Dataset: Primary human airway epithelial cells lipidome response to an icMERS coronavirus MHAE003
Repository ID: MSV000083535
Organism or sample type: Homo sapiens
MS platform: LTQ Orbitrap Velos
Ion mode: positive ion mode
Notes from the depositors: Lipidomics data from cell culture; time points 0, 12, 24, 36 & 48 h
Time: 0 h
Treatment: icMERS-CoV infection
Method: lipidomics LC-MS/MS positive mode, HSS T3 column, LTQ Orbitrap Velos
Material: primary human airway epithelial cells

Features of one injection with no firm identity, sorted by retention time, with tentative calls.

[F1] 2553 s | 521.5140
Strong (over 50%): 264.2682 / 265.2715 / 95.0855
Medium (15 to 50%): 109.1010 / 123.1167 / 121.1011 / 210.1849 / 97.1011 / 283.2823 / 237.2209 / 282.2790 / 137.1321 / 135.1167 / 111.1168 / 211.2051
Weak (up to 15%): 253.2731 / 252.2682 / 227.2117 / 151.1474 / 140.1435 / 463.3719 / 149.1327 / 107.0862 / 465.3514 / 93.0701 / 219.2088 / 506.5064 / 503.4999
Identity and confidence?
Fragments with one fitting formula: 151.1474 C11H19+, 149.1327 C11H17+, 140.1435 C9H18N+, 137.1321 C10H17+, 135.1167 C10H15+, 123.1167 C9H15+, 121.1011 C9H13+, 111.1168 C8H15+, 109.1010 C8H13+, 107.0862 C8H11+, 97.1011 C7H13+, 95.0855 C7H11+, 93.0701 C7H9+.

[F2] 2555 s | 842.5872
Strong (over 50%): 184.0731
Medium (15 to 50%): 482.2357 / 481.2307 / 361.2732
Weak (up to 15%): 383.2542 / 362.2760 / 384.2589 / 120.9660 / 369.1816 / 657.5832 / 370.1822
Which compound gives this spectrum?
Tentative composition C46H85NO10P+.
Annotated peaks: 657.5832 C43H77O4+ loss of C3H8NO6P | 383.2542 C18H40O6P+ | 369.1816 C19H30O5P+ | 361.2732 C23H37O3+ | 184.0731 C5H15NO4P+

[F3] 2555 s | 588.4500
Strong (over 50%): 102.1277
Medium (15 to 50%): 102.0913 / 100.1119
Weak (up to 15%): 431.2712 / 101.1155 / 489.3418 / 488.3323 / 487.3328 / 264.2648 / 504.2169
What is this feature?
Fragments with one fitting formula: 102.1277 C6H16N+, 100.1119 C6H14N+.

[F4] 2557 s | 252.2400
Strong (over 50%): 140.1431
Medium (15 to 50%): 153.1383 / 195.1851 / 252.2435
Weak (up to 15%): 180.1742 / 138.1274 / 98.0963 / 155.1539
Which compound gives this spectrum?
C15H30N3+; most likely C15H29N3 as [M+H]+. No structure assigned.
Annotated peaks: 252.2435 C15H30N3+ precursor | 195.1851 C12H23N2+ loss of C3H7N | 180.1742 C12H22N+ loss of C3H8N2 | 155.1539 C9H19N2+ loss of C6H11N | 153.1383 C9H17N2+ loss of C6H13N | 140.1431 C9H18N+ loss of C6H12N2 | 138.1274 C9H16N+ loss of C6H14N2 | 98.0963 C6H12N+ loss of C9H18N2

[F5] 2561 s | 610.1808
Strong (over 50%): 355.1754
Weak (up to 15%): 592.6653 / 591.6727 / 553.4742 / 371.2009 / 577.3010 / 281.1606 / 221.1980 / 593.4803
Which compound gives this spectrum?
Reads as siloxane background ion. This scan alone may not settle the call.

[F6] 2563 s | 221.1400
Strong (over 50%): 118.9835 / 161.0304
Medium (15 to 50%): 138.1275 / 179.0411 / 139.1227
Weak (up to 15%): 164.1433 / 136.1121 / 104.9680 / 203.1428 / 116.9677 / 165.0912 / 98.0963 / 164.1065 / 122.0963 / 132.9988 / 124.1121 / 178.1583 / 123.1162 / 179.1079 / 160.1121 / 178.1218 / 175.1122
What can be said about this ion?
Fragments with one fitting formula: 164.1433 C11H18N+, 139.1227 C8H15N2+, 138.1275 C9H16N+, 136.1121 C9H14N+, 124.1121 C8H14N+, 122.0963 C8H12N+, 98.0963 C6H12N+.

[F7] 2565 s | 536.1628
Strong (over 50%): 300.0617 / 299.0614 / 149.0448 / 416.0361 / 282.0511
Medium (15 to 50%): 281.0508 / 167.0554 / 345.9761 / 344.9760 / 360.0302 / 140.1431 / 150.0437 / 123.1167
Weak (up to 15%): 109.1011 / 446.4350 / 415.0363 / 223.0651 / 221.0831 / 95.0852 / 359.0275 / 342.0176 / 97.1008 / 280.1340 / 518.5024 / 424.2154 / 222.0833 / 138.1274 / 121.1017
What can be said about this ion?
Fragments with one fitting formula: 140.1431 C9H18N+, 138.1274 C9H16N+, 123.1167 C9H15+, 121.1017 C9H13+, 109.1011 C8H13+, 97.1008 C7H13+, 95.0852 C7H11+.

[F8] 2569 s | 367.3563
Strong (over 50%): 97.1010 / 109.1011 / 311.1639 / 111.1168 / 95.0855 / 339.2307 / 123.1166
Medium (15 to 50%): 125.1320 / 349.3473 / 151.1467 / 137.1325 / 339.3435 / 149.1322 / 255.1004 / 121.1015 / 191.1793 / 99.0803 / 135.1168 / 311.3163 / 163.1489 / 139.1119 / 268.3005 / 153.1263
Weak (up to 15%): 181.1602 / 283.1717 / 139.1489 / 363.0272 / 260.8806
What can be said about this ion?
C24H47O2+; most likely C24H46O2 as [M+H]+. No structure assigned.
Annotated peaks: 349.3473 C24H45O+ loss of H2O | 191.1793 C14H23+ loss of C10H24O2 | 163.1489 C12H19+ | 153.1263 C10H17O+ | 149.1322 C11H17+ | 139.1489 C10H19+ | 139.1119 C9H15O+ | 137.1325 C10H17+ | 135.1168 C10H15+ | 125.1320 C9H17+ | 123.1166 C9H15+ | 121.1015 C9H13+ | 111.1168 C8H15+ | 109.1011 C8H13+ | 99.0803 C6H11O+ | 97.1010 C7H13+ | 95.0855 C7H11+

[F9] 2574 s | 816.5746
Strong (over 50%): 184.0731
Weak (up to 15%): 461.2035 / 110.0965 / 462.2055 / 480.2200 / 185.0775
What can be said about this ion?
Probably PC 36:3;O2, C44H82NO10P, as [M+H]+.
Annotated peaks: 184.0731 C5H15NO4P+ | 110.0965 C7H12N+

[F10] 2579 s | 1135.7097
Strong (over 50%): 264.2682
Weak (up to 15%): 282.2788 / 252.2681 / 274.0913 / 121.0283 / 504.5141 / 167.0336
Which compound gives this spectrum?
[M+H-H2O]+ of C57H104N2O21; a weak lead is GM3 d18:1/16:0, CCCCCCCCCCCCCC=CC(O)C(COC1OC(CO)C(OC2OC(CO)C(O)C(OC3(C(=O)O)CC(O)C(NC(C)=O)C(C(O)C(O)CO)O3)C2O)C(O)C1O)NC(=O)CCCCCCCCCCCCCCC or something close to it. Likely class: Sphingolipids.
Chance of each structure for C57H104N2O21 [M+H-H2O]+: GM3 d18:1/16:0, CCCCCCCCCCCCCC=CC(O)C(COC1OC(CO)C(OC2OC(CO)C(O)C(OC3(C(=O)O)CC(O)C(NC(C)=O)C(C(O)C(O)CO)O3)C2O)C(O)C1O)NC(=O)CCCCCCCCCCCCCCC 0.30 | something else 0.70
Annotated peaks: 504.5141 C34H66NO+ | 282.2788 C18H36NO+ | 274.0913 C11H16NO7+ | 264.2682 C18H34N+ | 252.2681 C17H34N+ | 167.0336 C8H7O4+ | 121.0283 C7H5O2+

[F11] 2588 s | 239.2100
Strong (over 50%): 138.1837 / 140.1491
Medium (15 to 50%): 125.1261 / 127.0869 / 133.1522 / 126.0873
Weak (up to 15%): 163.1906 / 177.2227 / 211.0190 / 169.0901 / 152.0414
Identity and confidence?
Composition C14H27N2O+; not identified further. This scan alone may not settle the call. Some main peaks are unassigned, so the spectrum may be mixed.

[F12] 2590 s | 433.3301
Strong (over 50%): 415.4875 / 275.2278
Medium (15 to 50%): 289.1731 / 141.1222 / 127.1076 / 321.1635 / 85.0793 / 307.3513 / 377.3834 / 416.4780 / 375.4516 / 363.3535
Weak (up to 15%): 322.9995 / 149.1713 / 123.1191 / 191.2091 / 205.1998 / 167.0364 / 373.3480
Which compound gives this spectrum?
Tentative composition C27H45O4+. Some main peaks are unassigned, so the spectrum may be mixed.

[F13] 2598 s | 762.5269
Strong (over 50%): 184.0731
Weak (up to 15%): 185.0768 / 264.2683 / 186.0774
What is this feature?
C40H77NO10P+; most likely C40H76NO10P as [M+H]+. No structure assigned. Likely class: Glycerophospholipids.
Annotated peaks: 264.2683 C18H34N+ | 184.0731 C5H15NO4P+

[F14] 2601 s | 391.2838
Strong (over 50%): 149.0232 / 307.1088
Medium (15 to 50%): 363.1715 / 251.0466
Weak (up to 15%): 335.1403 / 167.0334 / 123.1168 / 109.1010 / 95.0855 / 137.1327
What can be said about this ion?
C24H39O4+; most likely C24H38O4 as [M+H]+. No structure assigned.

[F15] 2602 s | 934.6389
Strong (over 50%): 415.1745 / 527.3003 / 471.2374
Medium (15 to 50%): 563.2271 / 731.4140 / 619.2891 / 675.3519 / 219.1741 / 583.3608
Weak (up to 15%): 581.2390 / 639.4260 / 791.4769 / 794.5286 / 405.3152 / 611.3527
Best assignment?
Tentatively CC(C)(C)c1cc(CCC(=O)OCC(CO)(COC(=O)CCc2cc(C(C)(C)C)c(O)c(C(C)(C)C)c2)COC(=O)CCc2cc(C(C)(C)C)c(O)c(C(C)(C)C)c2)cc(C(C)(C)C)c1O (C56H84O10, [M+NH4]+).
Chance of each structure for C56H84O10 [M+NH4]+: CC(C)(C)c1cc(CCC(=O)OCC(CO)(COC(=O)CCc2cc(C(C)(C)C)c(O)c(C(C)(C)C)c2)COC(=O)CCc2cc(C(C)(C)C)c(O)c(C(C)(C)C)c2)cc(C(C)(C)C)c1O 0.69 | something else 0.31
Annotated peaks: 791.4769 C47H67O10+ loss of C9H21N | 639.4260 C39H59O7+ | 583.3608 C35H51O7+ | 581.2390 C32H37O10+ | 527.3003 C31H43O7+ | 471.2374 C27H35O7+ | 415.1745 C23H27O7+ | 405.3152 C29H41O+ | 219.1741 C15H23O+

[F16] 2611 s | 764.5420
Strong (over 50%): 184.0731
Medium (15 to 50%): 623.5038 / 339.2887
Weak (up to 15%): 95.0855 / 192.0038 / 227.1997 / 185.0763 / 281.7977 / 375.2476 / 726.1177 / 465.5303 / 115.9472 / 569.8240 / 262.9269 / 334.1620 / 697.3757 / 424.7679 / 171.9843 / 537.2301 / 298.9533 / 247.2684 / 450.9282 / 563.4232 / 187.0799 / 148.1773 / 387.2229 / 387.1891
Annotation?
Tentatively the lipid PS 34:0 (C40H78NO10P, [M+H]+).
Annotated peaks: 339.2887 C21H39O3+ | 334.1620 C11H29NO8P+ | 227.1997 C14H27O2+ | 184.0731 C5H15NO4P+ | 95.0855 C7H11+

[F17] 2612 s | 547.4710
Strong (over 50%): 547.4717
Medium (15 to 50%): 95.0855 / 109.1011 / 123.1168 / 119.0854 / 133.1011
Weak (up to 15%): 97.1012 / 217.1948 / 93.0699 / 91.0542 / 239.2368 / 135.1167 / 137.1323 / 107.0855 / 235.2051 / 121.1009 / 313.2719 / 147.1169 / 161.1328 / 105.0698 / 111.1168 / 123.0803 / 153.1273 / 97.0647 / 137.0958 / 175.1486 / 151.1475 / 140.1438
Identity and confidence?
Tentative composition C35H63O4+.
Annotated peaks: 547.4717 C35H63O4+ precursor | 313.2719 C19H37O3+ | 239.2368 C16H31O+ | 235.2051 C16H27O+ | 217.1948 C16H25+ | 175.1486 C13H19+ | 161.1328 C12H17+ | 153.1273 C10H17O+ | 151.1475 C11H19+ | 147.1169 C11H15+ | 137.1323 C10H17+ | 137.0958 C9H13O+ | 135.1167 C10H15+ | 133.1011 C10H13+ | 123.1168 C9H15+ | 123.0803 C8H11O+ | 121.1009 C9H13+ | 119.0854 C9H11+ | 111.1168 C8H15+ | 109.1011 C8H13+ | 107.0855 C8H11+ | 105.0698 C8H9+ | 97.1012 C7H13+ | 97.0647 C6H9O+ | 95.0855 C7H11+ | 93.0699 C7H9+ | 91.0542 C7H7+

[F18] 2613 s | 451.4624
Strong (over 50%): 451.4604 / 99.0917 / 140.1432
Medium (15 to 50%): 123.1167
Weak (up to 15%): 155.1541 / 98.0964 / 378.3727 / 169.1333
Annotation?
Tentative composition C29H59N2O+.
Chance of each structure for C29H58N2O [M+H]+: CCCCCCCCCCCCCCCCCCCC(=O)NC1CC(C)(C)NC(C)(C)C1 (in silico) 0.16 | something else 0.84
Annotated peaks: 451.4604 C29H59N2O+ precursor | 378.3727 C25H48NO+ loss of C4H11N | 169.1333 C9H17N2O+ | 155.1541 C9H19N2+ | 140.1432 C9H18N+ | 123.1167 C9H15+ | 99.0917 C5H11N2+ | 98.0964 C6H12N+

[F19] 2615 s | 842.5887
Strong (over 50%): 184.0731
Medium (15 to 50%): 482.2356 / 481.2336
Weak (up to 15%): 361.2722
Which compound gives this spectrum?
Probably PS 40:3, C46H84NO10P, as [M+H]+.
Annotated peaks: 361.2722 C23H37O3+ | 184.0731 C5H15NO4P+
